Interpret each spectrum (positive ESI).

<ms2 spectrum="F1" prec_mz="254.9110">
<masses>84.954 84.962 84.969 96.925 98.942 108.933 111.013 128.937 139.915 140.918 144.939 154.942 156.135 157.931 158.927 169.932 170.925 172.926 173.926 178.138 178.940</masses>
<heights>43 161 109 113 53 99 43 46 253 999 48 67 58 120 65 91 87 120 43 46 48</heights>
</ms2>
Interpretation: Likely inorganic or metal-containing ion. Confidence 0.65. It comes off at 0.4 min.

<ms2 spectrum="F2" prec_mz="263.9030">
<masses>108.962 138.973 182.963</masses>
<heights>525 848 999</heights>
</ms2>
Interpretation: Likely inorganic or metal-containing ion. Confidence 0.80. It comes off at 0.4 min.

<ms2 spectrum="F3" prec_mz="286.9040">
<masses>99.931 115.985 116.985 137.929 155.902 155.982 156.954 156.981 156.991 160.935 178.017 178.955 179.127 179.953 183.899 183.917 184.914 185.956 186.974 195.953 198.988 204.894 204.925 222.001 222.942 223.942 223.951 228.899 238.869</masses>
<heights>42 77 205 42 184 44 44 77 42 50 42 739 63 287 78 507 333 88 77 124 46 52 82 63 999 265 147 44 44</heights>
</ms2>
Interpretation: Likely inorganic or metal-containing ion. Confidence 0.65. It comes off at 0.4 min.

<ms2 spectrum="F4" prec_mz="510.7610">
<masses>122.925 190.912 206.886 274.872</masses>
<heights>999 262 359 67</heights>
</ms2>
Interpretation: Likely inorganic or metal-containing ion. Confidence 0.80. It comes off at 0.4 min.

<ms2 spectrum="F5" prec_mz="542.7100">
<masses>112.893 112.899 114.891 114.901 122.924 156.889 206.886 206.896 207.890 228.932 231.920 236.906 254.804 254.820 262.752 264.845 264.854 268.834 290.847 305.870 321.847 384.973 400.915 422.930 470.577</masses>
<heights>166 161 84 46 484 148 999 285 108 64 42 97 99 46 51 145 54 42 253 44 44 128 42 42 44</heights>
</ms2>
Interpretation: Likely inorganic or metal-containing ion. Confidence 0.65. It comes off at 0.4 min.

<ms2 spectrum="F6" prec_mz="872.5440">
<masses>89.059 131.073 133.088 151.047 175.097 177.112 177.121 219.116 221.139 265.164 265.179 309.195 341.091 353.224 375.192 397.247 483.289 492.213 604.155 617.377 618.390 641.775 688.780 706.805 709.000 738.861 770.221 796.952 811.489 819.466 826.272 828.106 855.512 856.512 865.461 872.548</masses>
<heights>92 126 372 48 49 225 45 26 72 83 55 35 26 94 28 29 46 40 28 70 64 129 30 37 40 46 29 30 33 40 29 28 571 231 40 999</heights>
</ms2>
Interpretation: Tentative composition C38H82NO20+. Confidence 0.72. It comes off at 5.3 min.
Peak assignments: 872.548: precursor; 856.512: C37H78NO20+ (loss of CH4); 855.512: C38H79O20+ (loss of NH3); 811.489: C36H75O19+ (loss of C2H7NO); 375.192: C25H27O3+; 353.224: C27H29+; 265.179: C16H25O3+; 265.164: C12H25O6+; 221.139: C10H21O5+; 219.116: C17H15+; 177.112: C8H17O4+; 175.097: C8H15O4+; 89.059: C4H9O2+

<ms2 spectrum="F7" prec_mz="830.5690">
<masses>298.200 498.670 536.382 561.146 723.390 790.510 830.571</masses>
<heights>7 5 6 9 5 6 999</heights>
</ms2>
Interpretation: Tentative composition C48H81NO8P+. It comes off at 5.6 min.

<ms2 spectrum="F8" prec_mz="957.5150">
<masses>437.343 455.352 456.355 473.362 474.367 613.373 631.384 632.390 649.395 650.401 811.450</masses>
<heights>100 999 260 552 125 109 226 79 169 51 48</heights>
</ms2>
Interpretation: C48H77O19+; most likely C48H76O19 as [M+H]+. No structure assigned. This scan alone may not settle the call. Confidence 0.87. It comes off at 6.1 min.
Peak assignments: 811.450: C42H67O15+ (loss of C6H10O4); 613.373: C36H53O8+; 473.362: C30H49O4+; 455.352: C30H47O3+; 437.343: C30H45O2+

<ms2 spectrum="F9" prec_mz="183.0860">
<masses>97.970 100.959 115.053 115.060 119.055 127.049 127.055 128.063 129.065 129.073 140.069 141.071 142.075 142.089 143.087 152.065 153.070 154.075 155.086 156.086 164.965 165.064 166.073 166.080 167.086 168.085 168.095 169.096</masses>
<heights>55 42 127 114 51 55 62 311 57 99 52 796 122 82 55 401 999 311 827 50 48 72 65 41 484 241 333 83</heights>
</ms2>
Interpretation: Tentative composition C6H15O6+. Some main peaks are unassigned, so the spectrum may be mixed. It comes off at 6.5 min.

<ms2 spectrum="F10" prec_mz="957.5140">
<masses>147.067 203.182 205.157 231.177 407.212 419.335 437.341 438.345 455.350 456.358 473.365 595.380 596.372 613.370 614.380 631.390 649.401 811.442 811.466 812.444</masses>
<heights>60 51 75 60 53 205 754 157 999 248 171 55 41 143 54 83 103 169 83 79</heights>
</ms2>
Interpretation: C48H77O19+; most likely C48H76O19 as [M+H]+. No structure assigned. Confidence 0.82. It comes off at 6.9 min.
Peak assignments: 811.442: C42H67O15+ (loss of C6H10O4); 631.390: C29H59O14+; 613.370: C36H53O8+; 595.380: C33H55O9+; 473.365: C30H49O4+; 455.350: C30H47O3+; 437.341: C30H45O2+; 231.177: C16H23O+; 205.157: C14H21O+

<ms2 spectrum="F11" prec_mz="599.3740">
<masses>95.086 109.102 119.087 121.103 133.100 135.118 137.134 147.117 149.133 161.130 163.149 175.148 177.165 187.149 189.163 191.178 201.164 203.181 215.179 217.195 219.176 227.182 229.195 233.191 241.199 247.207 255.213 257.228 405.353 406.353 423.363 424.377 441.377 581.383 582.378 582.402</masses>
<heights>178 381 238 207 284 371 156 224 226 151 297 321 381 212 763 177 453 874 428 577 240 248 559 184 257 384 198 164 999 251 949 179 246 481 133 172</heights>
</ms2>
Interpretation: Tentative composition C36H55O5S+. Confidence 0.56. It comes off at 7.2 min.
Peak assignments: 255.213: C16H31S+; 241.199: C15H29S+; 233.191: C16H25O+; 229.195: C17H25+; 227.182: C14H27S+; 217.195: C16H25+; 215.179: C16H23+; 203.181: C15H23+; 201.164: C15H21+; 191.178: C14H23+; 189.163: C14H21+; 187.149: C14H19+; 177.165: C13H21+; 175.148: C13H19+; 163.149: C12H19+; 149.133: C11H17+; 147.117: C11H15+; 137.134: C10H17+; 135.118: C10H15+; 133.100: C10H13+; 119.087: C9H11+; 109.102: C8H13+; 95.086: C7H11+

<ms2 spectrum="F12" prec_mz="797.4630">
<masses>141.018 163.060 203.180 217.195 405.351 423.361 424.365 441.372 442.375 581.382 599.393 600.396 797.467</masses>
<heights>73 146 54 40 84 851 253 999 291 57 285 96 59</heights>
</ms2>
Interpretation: Tentatively Soyasaponin III, CC1(C)CC(O)C2(C)CCC3(C)C(=CCC4C5(C)CCC(OC6OC(C(=O)O)C(O)C(O)C6OC6OC(CO)C(O)C(O)C6O)C(C)(CO)C5CCC43C)C2C1 or a related isomer (C42H68O14, [M+H]+). Likely class: Prenol lipids. Confidence 0.66. It comes off at 7.4 min.
Chance of each structure for C42H68O14 [M+H]+: Soyasaponin III, CC1(C)CC(O)C2(C)CCC3(C)C(=CCC4C5(C)CCC(OC6OC(C(=O)O)C(O)C(O)C6OC6OC(CO)C(O)C(O)C6O)C(C)(CO)C5CCC43C)C2C1, p=0.66; CC1(C)CC2C3=CCC4C5(C)CCC(OC6OC(C(=O)O)C(O)C(O)C6OC6OC(CO)C(O)C(O)C6O)C(C)(CO)C5CCC4(C)C3(C)CCC2(C)CC1O, p=0.07; other, p=0.27
Peak assignments: 797.467: precursor; 599.393: C36H55O7+ (loss of C6H14O7); 441.372: C30H49O2+; 423.361: C30H47O+; 405.351: C30H45+; 217.195: C16H25+; 203.180: C15H23+; 163.060: C6H11O5+; 141.018: C6H5O4+

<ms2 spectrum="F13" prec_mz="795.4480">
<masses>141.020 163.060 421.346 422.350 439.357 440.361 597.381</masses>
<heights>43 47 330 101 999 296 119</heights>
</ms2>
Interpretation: [M+H]+ of C42H66O14; probably CC1(C)CC(=O)C2(C)CCC3(C)C(=CCC4C5(C)CCC(OC6OC(C(=O)O)C(O)C(O)C6OC6OC(CO)C(O)C(O)C6O)C(C)(CO)C5CCC43C)C2C1 or a near isomer. Confidence 0.79. It comes off at 7.8 min.
Peak assignments: 439.357: C30H47O2+; 421.346: C30H45O+; 163.060: C6H11O5+; 141.020: C6H5O4+

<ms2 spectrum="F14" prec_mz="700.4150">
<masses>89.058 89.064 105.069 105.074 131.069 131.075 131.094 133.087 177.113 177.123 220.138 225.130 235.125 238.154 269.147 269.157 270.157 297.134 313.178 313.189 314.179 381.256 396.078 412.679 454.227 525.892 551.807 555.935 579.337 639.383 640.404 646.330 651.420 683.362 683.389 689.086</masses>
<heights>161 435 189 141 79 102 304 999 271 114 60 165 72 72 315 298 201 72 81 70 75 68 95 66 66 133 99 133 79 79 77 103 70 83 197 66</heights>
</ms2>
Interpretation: Tentative composition C32H62NO15+. This spectrum alone may not be enough to confirm it. Confidence 0.57. It comes off at 8.4 min.
Peak assignments: 683.389: C32H59O15+ (loss of NH3); 579.337: C28H51O12+ (loss of C4H11NO3); 454.227: C19H36NO11+; 381.256: C29H33+; 314.179: C12H28NO8+; 313.178: C20H25O3+; 297.134: C15H21O6+; 270.157: C10H24NO7+; 269.157: C11H25O7+; 177.113: C8H17O4+; 133.087: C6H13O3+; 131.069: C6H11O3+; 105.069: C8H9+

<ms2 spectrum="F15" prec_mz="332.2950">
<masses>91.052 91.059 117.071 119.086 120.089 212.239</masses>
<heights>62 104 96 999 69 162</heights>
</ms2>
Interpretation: Tentative composition C22H38NO+. Confidence 0.57. It comes off at 8.7 min.
Chance of each structure for C22H37NO [M+H]+: CCCCCC(C)N(Cc1ccc(C)c(C)c1)C(=O)CC(C)(C)C, p=0.09; N-[(3,4-dimethylphenyl)methyl]-N-nonan-5-ylbutanamide, CCCCC(CCCC)N(Cc1ccc(C)c(C)c1)C(=O)CCC, p=0.08; CCCC(CCC)N(Cc1ccc(C)c(C)c1)C(=O)CC(C)(C)C, p=0.03; other, p=0.80
Peak assignments: 212.239: C14H30N+ (loss of C8H8O); 119.086: C9H11+; 117.071: C9H9+

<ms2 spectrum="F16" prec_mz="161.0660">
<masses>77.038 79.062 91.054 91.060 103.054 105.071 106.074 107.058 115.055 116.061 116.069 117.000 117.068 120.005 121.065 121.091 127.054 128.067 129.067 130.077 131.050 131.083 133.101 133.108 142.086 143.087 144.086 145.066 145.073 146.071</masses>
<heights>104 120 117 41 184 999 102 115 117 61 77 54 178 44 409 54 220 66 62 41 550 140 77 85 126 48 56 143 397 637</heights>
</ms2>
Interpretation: Tentative composition C4H9N4O3+. Another ion of the same compound would help confirm this. Some main peaks are unassigned, so the spectrum may be mixed. It comes off at 8.8 min.

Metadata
Source given for the study: cover crops
Preparation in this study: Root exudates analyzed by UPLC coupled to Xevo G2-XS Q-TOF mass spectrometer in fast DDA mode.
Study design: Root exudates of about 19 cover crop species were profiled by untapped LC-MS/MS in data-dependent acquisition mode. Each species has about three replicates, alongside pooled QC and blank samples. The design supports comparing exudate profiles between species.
Run details: material: root exudate
Data set: CoverCrop RootExudates LCMS/MS DDA
